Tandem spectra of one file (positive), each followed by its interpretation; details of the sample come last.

spec = Spectrum(spectrum="F1", z="1+", precursor=380.3369, mz=[57.070, 58.074, 71.086, 72.089, 83.086, 85.101, 86.105, 89.060, 90.063, 97.101, 99.117, 107.070, 133.086, 134.090, 151.097, 177.112, 191.119, 195.123, 196.126, 363.310, 364.313], ab=[92, 6, 76, 4, 4, 62, 3, 100, 5, 6, 6, 6, 64, 4, 7, 13, 3, 86, 5, 59, 13], ion=["C4H9+", "", "C5H11+", "", "C6H11+", "C6H13+", "", "", "", "C7H13+", "C7H15+", "C4H11O3+", "", "", "C6H15O4+", "", "", "C8H19O5+ (loss of C12H27N)", "", "C20H43O5+ (loss of NH3)", ""])
ID: [M+NH4]+ of C20H42O5; probably 3,6,9,12-Tetraoxatetracosan-1-ol, CCCCCCCCCCCCOCCOCCOCCOCCO or a near isomer. Likely class: Organooxygen compounds. Eluted at 5.7 min.
Candidates for C20H42O5 [M+NH4]+, with the chance of each: 3,6,9,12-Tetraoxatetracosan-1-ol, CCCCCCCCCCCCOCCOCCOCCOCCO (0.78) | 2-[2-[2-[2-(5-methylundecoxy)ethoxy]ethoxy]ethoxy]ethanol, CCCCCCC(C)CCCCOCCOCCOCCOCCO (0.05) | none of these (0.17)

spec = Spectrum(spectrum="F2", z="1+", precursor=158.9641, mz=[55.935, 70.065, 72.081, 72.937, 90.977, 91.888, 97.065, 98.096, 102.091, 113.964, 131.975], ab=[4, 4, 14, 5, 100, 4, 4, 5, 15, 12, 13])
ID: Reads as inorganic or metal-containing ion. A better scan would help confirm this. Eluted at 5.9 min.

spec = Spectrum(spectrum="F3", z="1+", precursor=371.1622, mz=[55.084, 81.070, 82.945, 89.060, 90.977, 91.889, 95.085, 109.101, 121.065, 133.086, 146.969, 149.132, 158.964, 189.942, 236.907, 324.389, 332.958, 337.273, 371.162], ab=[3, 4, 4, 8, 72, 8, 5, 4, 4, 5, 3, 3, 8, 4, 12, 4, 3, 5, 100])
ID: By mass alone: 133.086 C6H13O3+, 121.065 C8H9O+, 109.101 C8H13+, 95.085 C7H11+, 89.060 C4H9O2+, 81.070 C6H9+. Eluted at 5.8 min.

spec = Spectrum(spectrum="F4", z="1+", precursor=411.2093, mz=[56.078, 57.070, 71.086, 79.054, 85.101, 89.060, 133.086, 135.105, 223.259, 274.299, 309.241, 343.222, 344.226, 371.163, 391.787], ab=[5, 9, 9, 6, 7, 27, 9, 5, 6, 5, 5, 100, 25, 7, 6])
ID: By mass alone: 133.086 C6H13O3+, 89.060 C4H9O2+, 85.101 C6H13+, 79.054 C6H7+, 71.086 C5H11+, 57.070 C4H9+. Often a marker: 89.060 (polyethylene glycol unit); isomers are possible. Formula candidates: C24H31N2O2S+ (61% of fragment height); C18H32N2NaO7+ (58% of fragment height). Eluted at 5.7 min.

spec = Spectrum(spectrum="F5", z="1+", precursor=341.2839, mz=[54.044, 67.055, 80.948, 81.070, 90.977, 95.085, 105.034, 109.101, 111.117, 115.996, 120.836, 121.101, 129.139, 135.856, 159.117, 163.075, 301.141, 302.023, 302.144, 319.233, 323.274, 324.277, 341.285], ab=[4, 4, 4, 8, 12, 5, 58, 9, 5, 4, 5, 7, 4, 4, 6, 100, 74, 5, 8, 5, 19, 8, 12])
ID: Best ion formula, uncertain: C24H37O+. A better scan would help confirm this. Some main peaks are unassigned, so the spectrum may be mixed. Eluted at 5.8 min.

spec = Spectrum(spectrum="F6", z="1+", precursor=878.6398, mz=[57.070, 69.070, 71.086, 73.065, 85.101, 87.044, 89.060, 90.063, 111.117, 117.091, 133.086, 177.112], ab=[44, 5, 35, 10, 21, 25, 100, 4, 3, 10, 50, 11], ion=["C4H9+", "C5H9+", "C5H11+", "C4H9O+", "C6H13+", "C4H7O2+", "C4H9O2+", "", "", "C6H13O2+", "C6H13O3+", "C8H17O4+"])
ID: Tentatively CCCCCCCCCCCCCOCCOCCOCCOCCOCCOCCOCCOCCOCCOCCOCCOCCOCCOCCOCCO or a related isomer (C43H88O16, [M+NH4]+). Likely class: Organooxygen compounds. Eluted at 5.8 min.
Candidates for C43H88O16 [M+NH4]+, with the chance of each: CCCCCCCCCCCCCOCCOCCOCCOCCOCCOCCOCCOCCOCCOCCOCCOCCOCCOCCOCCO (0.28) | CC(C)CCCCCCCCCCOCCOCCOCCOCCOCCOCCOCCOCCOCCOCCOCCOCCOCCOCCOCCO (0.07) | none of these (0.65)

spec = Spectrum(spectrum="F7", z="1+", precursor=424.3630, mz=[57.070, 69.070, 71.086, 83.086, 85.101, 89.060, 90.063, 97.101, 99.117, 111.117, 133.086, 134.089, 177.112, 239.149, 407.336, 408.340], ab=[57, 5, 45, 3, 34, 100, 3, 6, 4, 5, 52, 4, 8, 17, 11, 4], ion=["C4H9+", "C5H9+", "C5H11+", "", "C6H13+", "", "", "C7H13+", "C7H15+", "C8H15+", "", "", "", "C10H23O6+ (loss of C12H27N)", "C22H47O6+ (loss of NH3)", ""])
ID: Tentatively Laureth-5, CCCCCCCCCCCCOCCOCCOCCOCCOCCO or a related isomer (C22H46O6, [M+NH4]+). Eluted at 5.7 min.
Candidates for C22H46O6 [M+NH4]+, with the chance of each: Laureth-5, CCCCCCCCCCCCOCCOCCOCCOCCOCCO (0.69) | CCCCCC(C)CCCCCOCCOCCOCCOCCOCCO (0.07) | CCCCCCCCC(C)CCOCCOCCOCCOCCOCCO (0.06) | CCCCCCC(C)CCCCOCCOCCOCCOCCOCCO (0.03) | none of these (0.15)

spec = Spectrum(spectrum="F8", z="1+", precursor=336.3105, mz=[57.070, 71.086, 81.070, 83.086, 85.101, 89.060, 97.065, 99.117, 101.060, 107.070, 118.861, 133.086, 151.096, 152.100, 193.122, 294.765, 319.285, 320.287, 322.281], ab=[57, 54, 3, 3, 44, 81, 4, 5, 6, 5, 3, 21, 100, 10, 3, 4, 22, 9, 4], ion=["C4H9+", "C5H11+", "", "", "C6H13+", "", "", "C7H15+", "C5H9O2+", "C4H11O3+", "", "", "C6H15O4+ (loss of C12H27N)", "", "", "", "C18H39O4+ (loss of NH3)", "", ""])
ID: [M+NH4]+ of C18H38O4; probably Triethylene Glycol Monododecyl Ether, CCCCCCCCCCCCOCCOCCOCCO or a near isomer. Eluted at 5.8 min.
Candidates for C18H38O4 [M+NH4]+, with the chance of each: Triethylene Glycol Monododecyl Ether, CCCCCCCCCCCCOCCOCCOCCO (0.78) | 2-[2-[2-(10-methylundecoxy)ethoxy]ethoxy]ethanol, CC(C)CCCCCCCCCOCCOCCOCCO (0.03) | none of these (0.19)
